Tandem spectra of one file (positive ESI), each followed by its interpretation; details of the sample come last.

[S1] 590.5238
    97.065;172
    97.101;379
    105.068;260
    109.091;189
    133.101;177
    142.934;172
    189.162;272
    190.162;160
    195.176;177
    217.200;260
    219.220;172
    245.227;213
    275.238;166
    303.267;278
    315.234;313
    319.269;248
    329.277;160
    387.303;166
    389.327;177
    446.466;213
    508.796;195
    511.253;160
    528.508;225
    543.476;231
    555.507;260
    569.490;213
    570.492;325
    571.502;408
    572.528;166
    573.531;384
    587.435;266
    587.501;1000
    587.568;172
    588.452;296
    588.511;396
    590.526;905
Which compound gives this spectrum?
Fragments with one fitting formula: 133.101 C10H13+, 97.101 C7H13+, 97.065 C6H9O+. Formula: undetermined. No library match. Elutes at 13.3 min.

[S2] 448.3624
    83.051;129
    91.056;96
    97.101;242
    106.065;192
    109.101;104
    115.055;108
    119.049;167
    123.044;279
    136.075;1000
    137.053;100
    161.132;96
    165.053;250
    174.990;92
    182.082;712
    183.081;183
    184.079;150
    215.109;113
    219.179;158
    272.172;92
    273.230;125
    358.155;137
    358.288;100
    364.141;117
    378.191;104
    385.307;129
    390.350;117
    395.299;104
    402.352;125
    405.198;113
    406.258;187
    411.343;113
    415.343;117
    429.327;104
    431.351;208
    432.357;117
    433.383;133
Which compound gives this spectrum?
Fragments with one fitting formula: 161.132 C12H17+, 123.044 C7H7O2+, 115.055 C9H7+, 109.101 C8H13+, 106.065 C7H8N+, 97.101 C7H13+. Ranked ion formulas (unconfirmed): C24H50NO6+ (score 0.53, explains 53%). If right, neutral C24H46O6, [M+NH4]+. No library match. Elutes at 10.0 min.

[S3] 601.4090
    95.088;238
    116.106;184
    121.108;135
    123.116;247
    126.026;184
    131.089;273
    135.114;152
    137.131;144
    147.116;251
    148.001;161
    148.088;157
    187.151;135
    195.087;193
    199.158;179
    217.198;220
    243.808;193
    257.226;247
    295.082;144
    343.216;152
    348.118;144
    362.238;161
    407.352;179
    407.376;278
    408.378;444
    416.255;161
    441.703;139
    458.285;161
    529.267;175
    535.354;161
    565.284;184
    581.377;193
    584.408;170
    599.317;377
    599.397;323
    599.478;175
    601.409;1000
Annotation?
Tentative composition C36H57O7+. Elutes at 9.1 min.

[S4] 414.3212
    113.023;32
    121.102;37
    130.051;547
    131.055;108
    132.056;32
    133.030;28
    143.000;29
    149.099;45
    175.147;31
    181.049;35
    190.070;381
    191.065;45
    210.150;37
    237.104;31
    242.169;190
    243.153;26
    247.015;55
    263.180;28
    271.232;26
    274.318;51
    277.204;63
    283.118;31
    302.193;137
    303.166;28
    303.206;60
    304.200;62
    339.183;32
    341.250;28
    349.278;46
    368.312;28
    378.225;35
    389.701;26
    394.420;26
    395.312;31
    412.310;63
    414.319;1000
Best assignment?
Tentative composition C23H44NO5+. Elutes at 10.7 min.

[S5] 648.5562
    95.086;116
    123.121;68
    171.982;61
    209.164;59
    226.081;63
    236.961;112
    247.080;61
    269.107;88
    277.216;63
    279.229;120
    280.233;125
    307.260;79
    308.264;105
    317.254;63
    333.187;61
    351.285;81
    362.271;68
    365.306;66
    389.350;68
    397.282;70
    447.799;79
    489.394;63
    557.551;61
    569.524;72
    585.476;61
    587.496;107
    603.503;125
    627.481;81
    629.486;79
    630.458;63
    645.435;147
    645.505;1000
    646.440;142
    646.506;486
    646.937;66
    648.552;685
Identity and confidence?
Fragments with one fitting formula: 95.086 C7H11+. Formula: undetermined. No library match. Elutes at 12.8 min.

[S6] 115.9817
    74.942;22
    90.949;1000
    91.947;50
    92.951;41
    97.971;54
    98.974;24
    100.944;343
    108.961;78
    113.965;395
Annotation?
Likely inorganic or metal-containing ion. Elutes at 15.0 min.

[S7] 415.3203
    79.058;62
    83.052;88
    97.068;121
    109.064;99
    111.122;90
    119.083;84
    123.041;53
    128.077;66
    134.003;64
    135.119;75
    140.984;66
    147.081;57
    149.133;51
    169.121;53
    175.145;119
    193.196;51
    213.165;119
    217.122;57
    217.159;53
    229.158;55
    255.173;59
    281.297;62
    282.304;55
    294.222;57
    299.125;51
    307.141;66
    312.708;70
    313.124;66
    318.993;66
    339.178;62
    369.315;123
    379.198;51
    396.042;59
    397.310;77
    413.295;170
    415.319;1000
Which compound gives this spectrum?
Losses from the precursor: H2O to 397.310, CH2O2 to 369.315. Fragments: 397.310 C27H41O2+, 369.315 C26H41O+, 147.081 C10H11O+, 109.064 C7H9O+. Tentative composition C27H43O3+. Elutes at 9.3 min.

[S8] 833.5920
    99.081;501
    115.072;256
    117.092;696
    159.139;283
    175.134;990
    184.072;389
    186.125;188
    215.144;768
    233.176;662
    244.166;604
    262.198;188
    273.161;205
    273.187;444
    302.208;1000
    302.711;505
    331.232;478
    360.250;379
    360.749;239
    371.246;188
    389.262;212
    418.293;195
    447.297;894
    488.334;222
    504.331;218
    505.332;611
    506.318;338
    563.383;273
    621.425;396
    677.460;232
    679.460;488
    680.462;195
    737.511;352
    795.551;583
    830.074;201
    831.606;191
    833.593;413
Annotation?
Fragments with one fitting formula: 159.139 C9H19O2+, 117.092 C6H13O2+. Formula: undetermined. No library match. Elutes at 12.7 min.

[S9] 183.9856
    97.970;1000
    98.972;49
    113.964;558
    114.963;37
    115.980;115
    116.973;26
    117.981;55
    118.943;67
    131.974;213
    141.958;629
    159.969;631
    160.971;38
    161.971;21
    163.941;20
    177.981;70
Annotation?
Likely inorganic or metal-containing ion. Elutes at 15.0 min.

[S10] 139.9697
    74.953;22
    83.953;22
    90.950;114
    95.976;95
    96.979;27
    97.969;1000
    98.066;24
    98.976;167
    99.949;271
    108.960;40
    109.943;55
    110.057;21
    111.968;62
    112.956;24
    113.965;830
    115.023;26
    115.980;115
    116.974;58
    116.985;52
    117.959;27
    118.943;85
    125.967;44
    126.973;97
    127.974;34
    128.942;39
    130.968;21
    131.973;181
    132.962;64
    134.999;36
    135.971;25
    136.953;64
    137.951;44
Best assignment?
Likely inorganic or metal-containing ion. Elutes at 15.0 min.

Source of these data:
Sample origin: Mus musculus
MS platform: maXis
Preparation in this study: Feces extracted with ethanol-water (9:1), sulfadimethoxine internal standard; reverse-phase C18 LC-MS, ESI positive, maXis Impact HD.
Sample metadata: treatment: high-fat diet; extract: ethanol-water (9:1); antibiotics: none; material: feces; genotype: Iga knockout; time: 6 months; method: reverse phase C18, ESI positive, maXis Impact HD; strain: C57Bl/6; health: NASH, obesity, no IgA
Study: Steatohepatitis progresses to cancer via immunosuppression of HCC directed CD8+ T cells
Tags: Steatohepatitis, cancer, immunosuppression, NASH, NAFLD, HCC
